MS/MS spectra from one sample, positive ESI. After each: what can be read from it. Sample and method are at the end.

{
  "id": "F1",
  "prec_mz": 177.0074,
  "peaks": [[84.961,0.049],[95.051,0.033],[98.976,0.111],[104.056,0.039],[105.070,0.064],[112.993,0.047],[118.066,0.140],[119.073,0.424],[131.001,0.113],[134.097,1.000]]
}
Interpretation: Neutral losses: CH2O2 to 131.001. Retention 39 s.

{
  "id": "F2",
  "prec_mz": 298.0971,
  "peaks": [[100.077,0.118,"C5H10NO+ (loss of C6H6N4O2S)"],[128.112,0.056],[136.062,1.000,"C5H6N5+ (loss of C6H10O3S)"],[163.076,0.089],[255.147,0.050],[296.149,0.242]]
}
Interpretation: Ion C11H16N5O3S+, likely [M+H]+ of C11H15N5O3S; structure open. (p = 0.85). Retention 105 s.
Candidates for C11H15N5O3S [M+H]+, with the chance of each: 5'-methylthioadenosine, CSCC1OC(n2cnc3c(N)ncnc32)C(O)C1O (46%) | CSC1C(O)C(CO)OC1n1cnc2c(N)ncnc21 (5%) | CC1(n2cnc3c(N)ncnc32)OC(CO)C(O)C1S (3%) | other (46%)

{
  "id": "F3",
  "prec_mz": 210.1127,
  "peaks": [[84.961,0.057],[96.045,1.000,"C5H6NO+ (loss of C6H10O2)"],[97.047,0.037],[131.001,0.043],[145.049,0.037],[162.055,0.104,"C9H8NO2+ (loss of C2H8O)"],[163.062,0.035],[176.979,0.039],[210.114,0.441,"C11H16NO3+ precursor"]]
}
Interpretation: Tentative composition C11H16NO3+. (p = 0.76). Retention 130 s.
Candidates for C11H15NO3 [M+H]+, with the chance of each: 2-(3-hydroxypyridin-1-ium-1-yl)-4-methylpentanoate, CC(C)CC(C(=O)[O-])[n+]1cccc(O)c1 (14%) | other (86%)

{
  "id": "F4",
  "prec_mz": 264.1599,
  "peaks": [[84.080,0.066,"C5H10N+ (loss of C10H12O3)"],[115.054,0.040,"C9H7+ (loss of C6H15NO3)"],[118.067,0.096],[119.074,0.122,"C8H9N+•"],[120.081,0.044,"C8H10N+ (loss of C7H12O3)"],[122.070,0.085],[123.073,0.044],[145.057,0.043],[160.075,0.315,"C10H10NO+ (loss of C5H12O2)"],[161.077,0.051],[162.090,0.048],[163.096,0.068],[184.113,0.052,"C13H14N+ (loss of C2H8O3)"],[202.116,0.039],[220.133,0.437,"C13H18NO2+ (loss of C2H4O)"],[264.159,1.000,"C15H22NO3+ precursor"]]
}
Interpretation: Ion C15H22NO3+, likely [M+H]+ of C15H21NO3; structure open. (p = 0.78). Retention 134 s.

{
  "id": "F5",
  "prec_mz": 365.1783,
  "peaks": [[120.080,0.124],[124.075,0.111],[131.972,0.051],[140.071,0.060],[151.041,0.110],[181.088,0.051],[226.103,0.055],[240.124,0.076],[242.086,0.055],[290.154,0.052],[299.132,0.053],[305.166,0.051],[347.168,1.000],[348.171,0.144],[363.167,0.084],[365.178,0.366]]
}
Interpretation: Neutral losses: H2O to 347.168. Fragments with one fitting formula: 140.071 C7H10NO2+. Retention 142 s.

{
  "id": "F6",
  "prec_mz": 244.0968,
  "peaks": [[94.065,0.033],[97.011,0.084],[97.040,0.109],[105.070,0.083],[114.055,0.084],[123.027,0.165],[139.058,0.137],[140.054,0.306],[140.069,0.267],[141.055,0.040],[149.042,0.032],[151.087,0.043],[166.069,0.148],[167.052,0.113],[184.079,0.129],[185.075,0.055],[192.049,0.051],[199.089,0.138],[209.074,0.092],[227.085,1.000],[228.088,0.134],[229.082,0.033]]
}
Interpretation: Tentative composition C14H14NO3+. This scan alone may not settle the call. Some main peaks are unassigned, so the spectrum may be mixed. Retention 146 s.

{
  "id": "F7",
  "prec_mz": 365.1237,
  "peaks": [[85.066,0.060,"C5H9O+"],[91.055,0.080,"C7H7+"],[93.069,0.091,"C7H9+"],[107.052,0.074],[120.082,0.064],[121.065,0.245,"C8H9O+"],[123.043,0.262,"C7H7O2+"],[130.087,0.074],[137.061,0.107,"C8H9O2+"],[139.040,0.444,"C7H7O3+"],[147.044,0.067,"C9H7O2+"],[149.061,1.000,"C9H9O2+"],[150.062,0.168],[158.098,0.055],[161.061,0.063,"C10H9O2+"],[164.070,0.060],[167.073,0.057],[179.082,0.056],[181.051,0.204,"C9H9O4+ (loss of C9H12O4)"],[226.045,0.067],[273.121,0.055],[363.186,0.135]]
}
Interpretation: Ion C18H21O8+, likely [M+H]+ of C18H20O8; structure open. (p = 0.80). Retention 155 s.

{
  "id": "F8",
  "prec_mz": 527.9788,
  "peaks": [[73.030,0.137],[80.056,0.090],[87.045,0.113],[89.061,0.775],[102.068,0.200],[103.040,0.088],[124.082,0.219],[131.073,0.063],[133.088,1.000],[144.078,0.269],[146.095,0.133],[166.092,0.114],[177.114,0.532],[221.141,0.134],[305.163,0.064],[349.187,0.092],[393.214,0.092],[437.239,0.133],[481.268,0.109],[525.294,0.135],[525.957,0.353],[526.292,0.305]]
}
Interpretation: Fragments with one fitting formula: 103.040 C4H7O3+, 87.045 C4H7O2+. Retention 178 s.

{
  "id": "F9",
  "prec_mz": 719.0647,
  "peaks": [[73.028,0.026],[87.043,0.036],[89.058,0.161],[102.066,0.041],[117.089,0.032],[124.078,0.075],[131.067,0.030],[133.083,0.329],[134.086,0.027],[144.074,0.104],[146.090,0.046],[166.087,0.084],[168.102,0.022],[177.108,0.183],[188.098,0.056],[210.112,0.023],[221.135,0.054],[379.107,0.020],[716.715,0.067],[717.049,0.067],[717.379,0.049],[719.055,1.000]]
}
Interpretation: Fragments with one fitting formula: 102.066 C3H8N3O+, 73.028 C3H5O2+. Retention 185 s.

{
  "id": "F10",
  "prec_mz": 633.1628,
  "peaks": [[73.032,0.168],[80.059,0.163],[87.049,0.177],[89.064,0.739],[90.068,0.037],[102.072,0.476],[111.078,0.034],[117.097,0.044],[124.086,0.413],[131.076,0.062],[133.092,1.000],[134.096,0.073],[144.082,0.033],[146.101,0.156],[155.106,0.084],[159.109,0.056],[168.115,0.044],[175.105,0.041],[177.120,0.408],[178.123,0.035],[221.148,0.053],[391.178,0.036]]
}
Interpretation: Formula candidates: C29H28F3N4O7S+, score 0.15. Retention 190 s.

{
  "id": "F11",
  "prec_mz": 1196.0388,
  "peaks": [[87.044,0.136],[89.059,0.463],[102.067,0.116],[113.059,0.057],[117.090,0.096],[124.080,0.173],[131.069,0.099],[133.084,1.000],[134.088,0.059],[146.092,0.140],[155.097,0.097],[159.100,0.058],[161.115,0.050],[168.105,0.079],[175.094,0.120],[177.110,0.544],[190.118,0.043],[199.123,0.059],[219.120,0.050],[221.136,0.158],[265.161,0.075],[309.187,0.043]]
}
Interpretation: Fragments with one fitting formula: 146.092 C5H12N3O2+, 89.059 C4H9O2+, 87.044 C4H7O2+. Commonly read as 89.059 (polyethylene glycol unit), though other structures fit. Retention 198 s.

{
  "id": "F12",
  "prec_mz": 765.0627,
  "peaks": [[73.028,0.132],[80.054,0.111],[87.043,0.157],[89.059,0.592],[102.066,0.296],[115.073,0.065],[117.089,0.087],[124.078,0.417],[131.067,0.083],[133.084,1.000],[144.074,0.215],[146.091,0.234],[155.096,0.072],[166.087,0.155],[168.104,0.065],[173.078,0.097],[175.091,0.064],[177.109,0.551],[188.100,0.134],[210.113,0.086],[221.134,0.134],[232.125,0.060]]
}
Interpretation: Fragments with one fitting formula: 102.066 C3H8N3O+, 73.028 C3H5O2+. Retention 213 s.

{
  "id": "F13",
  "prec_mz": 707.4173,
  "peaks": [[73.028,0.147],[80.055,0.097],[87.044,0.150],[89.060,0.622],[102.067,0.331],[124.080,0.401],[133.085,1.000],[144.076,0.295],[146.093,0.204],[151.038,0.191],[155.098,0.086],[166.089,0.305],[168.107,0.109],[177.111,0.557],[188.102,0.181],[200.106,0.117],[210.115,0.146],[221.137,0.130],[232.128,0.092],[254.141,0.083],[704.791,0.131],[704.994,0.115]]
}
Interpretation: Fragments with one fitting formula: 144.076 C5H10N3O2+, 89.060 C4H9O2+, 87.044 C4H7O2+, 73.028 C3H5O2+. Commonly read as 89.060 (polyethylene glycol unit), though other structures fit. Retention 216 s.

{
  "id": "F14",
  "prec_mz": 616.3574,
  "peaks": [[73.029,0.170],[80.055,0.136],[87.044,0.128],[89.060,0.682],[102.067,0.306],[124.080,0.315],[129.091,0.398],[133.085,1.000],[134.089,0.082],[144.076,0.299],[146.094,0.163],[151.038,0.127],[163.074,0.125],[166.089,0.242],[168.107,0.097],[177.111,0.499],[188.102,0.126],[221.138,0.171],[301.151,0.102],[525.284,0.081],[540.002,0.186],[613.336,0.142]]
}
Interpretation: Fragments with one fitting formula: 144.076 C5H10N3O2+, 89.060 C4H9O2+, 87.044 C4H7O2+, 73.029 C3H5O2+. Commonly read as 89.060 (polyethylene glycol unit), though other structures fit. Retention 225 s.

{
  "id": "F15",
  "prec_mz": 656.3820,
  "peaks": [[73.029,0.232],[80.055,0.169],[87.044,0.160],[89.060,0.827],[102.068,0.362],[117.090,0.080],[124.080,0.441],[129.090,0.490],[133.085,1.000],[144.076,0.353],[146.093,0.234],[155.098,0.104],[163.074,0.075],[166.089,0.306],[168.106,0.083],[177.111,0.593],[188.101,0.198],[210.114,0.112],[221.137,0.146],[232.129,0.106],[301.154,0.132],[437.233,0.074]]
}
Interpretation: Fragments with one fitting formula: 89.060 C4H9O2+, 87.044 C4H7O2+, 73.029 C3H5O2+. Commonly read as 89.060 (polyethylene glycol unit), though other structures fit. Retention 226 s.

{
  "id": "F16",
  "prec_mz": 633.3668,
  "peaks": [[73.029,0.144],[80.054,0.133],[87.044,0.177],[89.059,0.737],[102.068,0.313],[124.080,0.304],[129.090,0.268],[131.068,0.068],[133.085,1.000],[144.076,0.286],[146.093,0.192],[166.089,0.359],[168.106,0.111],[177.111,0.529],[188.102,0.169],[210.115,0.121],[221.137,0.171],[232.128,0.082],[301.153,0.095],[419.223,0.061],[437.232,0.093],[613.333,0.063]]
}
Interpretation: Fragments with one fitting formula: 144.076 C5H10N3O2+, 89.059 C4H9O2+, 87.044 C4H7O2+, 73.029 C3H5O2+. Commonly read as 89.059 (polyethylene glycol unit), though other structures fit. Retention 227 s.

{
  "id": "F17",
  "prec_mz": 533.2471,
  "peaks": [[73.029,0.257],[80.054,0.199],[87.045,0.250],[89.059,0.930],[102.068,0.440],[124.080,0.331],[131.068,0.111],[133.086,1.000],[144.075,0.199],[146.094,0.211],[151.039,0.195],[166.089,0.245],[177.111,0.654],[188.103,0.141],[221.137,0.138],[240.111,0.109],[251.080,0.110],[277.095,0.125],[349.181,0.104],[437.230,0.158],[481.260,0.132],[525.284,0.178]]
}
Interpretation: Fragments with one fitting formula: 89.059 C4H9O2+, 87.045 C4H7O2+, 73.029 C3H5O2+. Commonly read as 89.059 (polyethylene glycol unit), though other structures fit. Retention 227 s.

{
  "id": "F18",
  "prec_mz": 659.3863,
  "peaks": [[73.029,0.135,"C3H5O2+"],[80.055,0.184],[87.045,0.150,"C4H7O2+"],[89.060,0.727],[102.068,0.305],[117.091,0.104,"C6H13O2+"],[124.081,0.381],[129.091,0.111,"C7H13O2+"],[133.086,1.000],[137.060,0.421,"C8H9O2+"],[144.077,0.354,"C5H10N3O2+"],[146.094,0.278,"C5H12N3O2+"],[151.039,0.273,"C8H7O3+"],[166.089,0.313],[177.112,0.593],[188.104,0.200,"C7H14N3O3+"],[210.115,0.116,"C14H14N2+•"],[221.138,0.139],[232.129,0.130,"C9H18N3O4+"],[297.112,0.223],[657.199,0.165],[657.369,0.243]]
}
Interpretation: Tentative composition C32H51N8O7+. The call may need more than this one scan. (p = 0.58). Retention 229 s.
Candidates for C32H50N8O7 [M+H]+, with the chance of each: CC(C)CC(NC(=O)C(Cc1cnc[nH]1)NC(=O)C(N)C(C)C)C(=O)N1CCCC1C(=O)N1CCCC1C(=O)N1CCCC1C(=O)O (18%) | CCC(C)C(NC(=O)C(Cc1cnc[nH]1)NC(=O)C(N)C(C)C)C(=O)N1CCCC1C(=O)N1CCCC1C(=O)N1CCCC1C(=O)O (in silico) (3%) | other (79%)

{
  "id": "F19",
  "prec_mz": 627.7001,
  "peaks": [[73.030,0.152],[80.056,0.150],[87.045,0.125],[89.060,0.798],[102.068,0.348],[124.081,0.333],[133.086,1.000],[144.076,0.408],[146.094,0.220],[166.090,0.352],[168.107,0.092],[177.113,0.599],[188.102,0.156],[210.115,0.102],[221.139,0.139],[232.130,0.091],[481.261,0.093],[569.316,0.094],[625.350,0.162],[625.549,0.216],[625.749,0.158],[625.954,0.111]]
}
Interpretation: Fragments with one fitting formula: 144.076 C5H10N3O2+, 89.060 C4H9O2+, 87.045 C4H7O2+, 73.030 C3H5O2+. Commonly read as 89.060 (polyethylene glycol unit), though other structures fit. Retention 235 s.

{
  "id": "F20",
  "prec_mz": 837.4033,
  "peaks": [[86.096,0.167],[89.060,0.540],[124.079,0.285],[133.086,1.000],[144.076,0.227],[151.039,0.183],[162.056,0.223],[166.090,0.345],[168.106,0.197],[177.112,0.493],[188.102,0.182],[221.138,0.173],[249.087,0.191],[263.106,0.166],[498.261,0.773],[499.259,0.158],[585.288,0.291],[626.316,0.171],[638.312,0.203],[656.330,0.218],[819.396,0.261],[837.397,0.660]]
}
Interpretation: Neutral losses: H2O to 819.396. Fragments with one fitting formula: 144.076 C5H10N3O2+, 89.060 C4H9O2+, 86.096 C5H12N+. Commonly read as 89.060 (polyethylene glycol unit), 86.096 (leucine or isoleucine immonium), though other structures fit. Retention 235 s.

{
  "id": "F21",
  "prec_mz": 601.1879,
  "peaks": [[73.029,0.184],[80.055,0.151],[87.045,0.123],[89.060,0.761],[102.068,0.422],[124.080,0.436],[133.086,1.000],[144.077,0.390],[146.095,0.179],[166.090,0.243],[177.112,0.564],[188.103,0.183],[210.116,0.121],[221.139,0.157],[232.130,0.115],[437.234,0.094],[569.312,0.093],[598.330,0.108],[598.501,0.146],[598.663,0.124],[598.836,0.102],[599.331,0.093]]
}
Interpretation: Fragments with one fitting formula: 89.060 C4H9O2+, 87.045 C4H7O2+, 73.029 C3H5O2+. Commonly read as 89.060 (polyethylene glycol unit), though other structures fit. Retention 236 s.

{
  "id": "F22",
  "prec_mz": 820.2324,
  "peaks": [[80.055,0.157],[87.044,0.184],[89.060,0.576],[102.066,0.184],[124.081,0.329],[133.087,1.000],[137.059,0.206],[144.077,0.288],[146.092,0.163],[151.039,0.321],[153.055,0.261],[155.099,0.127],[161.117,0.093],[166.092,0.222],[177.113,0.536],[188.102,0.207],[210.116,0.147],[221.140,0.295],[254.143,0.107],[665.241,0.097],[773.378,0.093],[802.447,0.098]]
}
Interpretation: Fragments with one fitting formula: 146.092 C5H12N3O2+, 89.060 C4H9O2+, 87.044 C4H7O2+. Commonly read as 89.060 (polyethylene glycol unit), though other structures fit. Retention 237 s.
